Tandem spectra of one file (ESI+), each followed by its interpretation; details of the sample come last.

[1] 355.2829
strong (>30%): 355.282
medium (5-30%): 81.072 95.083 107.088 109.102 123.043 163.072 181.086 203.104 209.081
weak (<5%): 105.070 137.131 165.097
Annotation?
Tentative composition C21H39O4+. A better scan would help confirm this. Observed at 7.5 min.

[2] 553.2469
strong (>30%): 509.255 [C31H33N4O3+ loss of CO2] 551.266 553.245 [precursor]
medium (5-30%): 123.043 463.250 [C30H31N4O+ loss of C2H2O4] 481.262 [C30H33N4O2+ loss of C2O3] 482.263 510.258 524.246 525.248 [C31H33N4O4+ loss of CO] 526.252 535.229
weak (<5%): 177.090 179.102 [C6H15N2O4+] 195.099 223.096 237.110 295.110 309.131 311.144 [C23H19O+] 421.246 422.242 436.224 464.259 478.250 [C31H32N3O2+ loss of CHNO3] 489.228 [C31H29N4O2+ loss of CH2O2 + H2O] 491.250 533.277
Identity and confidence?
Likely formula C32H32N4O5 ([M+H]+, ion C32H33N4O5+). A better scan would help confirm this. Observed at 7.6 min.

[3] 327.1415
strong (>30%): 109.066 [C7H9O+] 109.102 [C8H13+] 121.061 123.042 123.080 [C8H11O+] 137.056 183.064 [C7H12NaO4+] 186.221
medium (5-30%): 95.088 107.087 [C8H11+] 125.021 [C4H6NaO3+] 138.066 151.075 [C9H11O2+] 165.053 [C7H10NaO3+] 179.067 193.125 203.108 [C13H15O2+] 237.121 255.124 267.122 [C12H20NaO5+ loss of C2H4O2] 325.199
Best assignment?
Tentative composition C14H24NaO7+. This spectrum alone may not be enough to confirm it. Observed at 7.6 min.

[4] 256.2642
strong (>30%): 256.264 [precursor]
medium (5-30%): 88.077 [C4H10NO+] 102.091 [C5H12NO+]
weak (<5%): 74.062 85.062 95.087 99.045 107.086 [C8H11+] 116.107 [C6H14NO+] 121.102 [C9H13+] 123.081 125.096 [C8H13O+] 128.108 [C7H14NO+] 130.124 137.099 144.140 172.171 186.185 [C11H24NO+ loss of C5H10] 200.202 [C12H26NO+ loss of C4H8] 212.235 228.234 [C14H30NO+ loss of C2H4]
Best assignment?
[M+H]+ of C16H33NO; a weak lead is Palmitamide, CCCCCCCCCCCCCCCC(N)=O or something close to it. Observed at 7.7 min.
Chance of each structure for C16H33NO [M+H]+: Palmitamide, CCCCCCCCCCCCCCCC(N)=O, p=0.46; N-methylpentadecanamide, CCCCCCCCCCCCCCC(=O)NC, p=0.05; other, p=0.49

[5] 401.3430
strong (>30%): 255.212 [C19H27+] 273.222 [C19H29O+]
medium (5-30%): 123.042 123.081 [C8H11O+] 133.101 [C10H13+] 139.075 [C8H11O2+] 147.117 [C11H15+] 149.133 [C11H17+] 159.117 [C12H15+] 161.132 [C12H17+] 162.135 173.136 175.144 197.080 256.216 274.223 399.305
weak (<5%): 93.070 [C7H9+] 107.086 [C8H11+] 121.102 [C9H13+] 131.086 [C10H11+] 195.101 201.164 [C15H21+] 213.162
Best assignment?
Likely formula C27H44O2 ([M+H]+, ion C27H45O2+). Observed at 7.7 min.
Chance of each structure: C=C(C)CCC1OC2CC3C4CCC5CC(O)CCC5(C)C4CCC3(C)C2C1C as [M+H]+, p=0.28; CC(CO)CCC1OC2CC3C4CCC5CC(O)CCC5(C)C4CCC3(C)C2C1C as [M+H-H2O]+, p=0.06; CC(CO)CCC1OC2CC3C4CC=C5CCCCC5(C)C4CCC3(C)C2C1C as [M+H]+, p=0.05; Sapogenins, CC1CCC2(OC1)OC1CC3C4CCC5CCCCC5(C)C4CCC3(C)C1C2C as [M+H]+, p=0.04; other, p=0.57

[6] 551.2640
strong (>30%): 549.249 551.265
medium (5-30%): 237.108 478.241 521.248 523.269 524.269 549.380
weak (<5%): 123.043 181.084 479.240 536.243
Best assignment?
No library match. Candidate ion formulas, none certain: C30H36FN4O5+ 0.09. Neutral losses: CO to 523.269. Observed at 7.9 min.

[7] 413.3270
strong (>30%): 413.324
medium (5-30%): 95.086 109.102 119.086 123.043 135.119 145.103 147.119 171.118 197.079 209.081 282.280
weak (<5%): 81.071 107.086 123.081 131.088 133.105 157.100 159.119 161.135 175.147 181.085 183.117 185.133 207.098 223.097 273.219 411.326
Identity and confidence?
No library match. No formula scored well. Small ions: 145.103 C11H13+, 119.086 C9H11+, 109.102 C8H13+, 107.086 C8H11+, 95.086 C7H11+. Observed at 7.9 min.

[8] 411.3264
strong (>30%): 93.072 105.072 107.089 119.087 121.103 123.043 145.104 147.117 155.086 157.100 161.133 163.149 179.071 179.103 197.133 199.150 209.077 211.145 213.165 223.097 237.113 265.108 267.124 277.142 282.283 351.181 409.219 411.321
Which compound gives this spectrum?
Tentative composition C28H43O2+. Some main peaks are unassigned, so the spectrum may be mixed. Observed at 7.9 min.

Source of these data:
Organism: Ceratotherium simum simum
Mass spectrometer: maXis
Preparation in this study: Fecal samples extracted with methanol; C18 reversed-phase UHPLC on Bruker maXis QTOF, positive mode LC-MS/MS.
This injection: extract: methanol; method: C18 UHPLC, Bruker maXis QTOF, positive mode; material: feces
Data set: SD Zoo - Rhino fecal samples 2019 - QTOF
